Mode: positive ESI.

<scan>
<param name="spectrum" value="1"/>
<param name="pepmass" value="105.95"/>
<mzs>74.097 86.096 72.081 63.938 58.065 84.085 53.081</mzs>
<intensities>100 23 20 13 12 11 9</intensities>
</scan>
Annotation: Formula: undetermined. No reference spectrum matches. RT = 186 s

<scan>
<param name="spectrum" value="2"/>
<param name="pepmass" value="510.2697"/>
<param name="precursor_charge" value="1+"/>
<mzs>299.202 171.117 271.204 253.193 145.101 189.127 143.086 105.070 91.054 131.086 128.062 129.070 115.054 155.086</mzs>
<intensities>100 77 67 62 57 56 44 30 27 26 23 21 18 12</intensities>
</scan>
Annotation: Small ions: 171.117 C13H15+, 155.086 C12H11+, 145.101 C11H13+, 143.086 C11H11+, 131.086 C10H11+, 129.070 C10H9+, 115.054 C9H7+, 105.070 C8H9+, 91.054 C7H7+. Formula: undetermined. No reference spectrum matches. RT = 232 s

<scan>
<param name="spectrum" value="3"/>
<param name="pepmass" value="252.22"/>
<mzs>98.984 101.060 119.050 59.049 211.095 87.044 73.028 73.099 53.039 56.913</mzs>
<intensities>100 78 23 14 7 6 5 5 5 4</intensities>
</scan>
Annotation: Formula: undetermined. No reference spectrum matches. RT = 237 s

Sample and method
Species: Homo sapiens
Instrument: Q Exactive
Study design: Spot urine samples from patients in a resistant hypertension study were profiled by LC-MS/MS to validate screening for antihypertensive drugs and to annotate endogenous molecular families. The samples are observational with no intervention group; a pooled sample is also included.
Material: urine
Extract: chloroform/methanol/water (1:3:1)
Smoking: NonSmoker
Clinical group: resistant hypertension patients
Method: pHILIC, Q Exactive, positive mode MS/MS
Dataset: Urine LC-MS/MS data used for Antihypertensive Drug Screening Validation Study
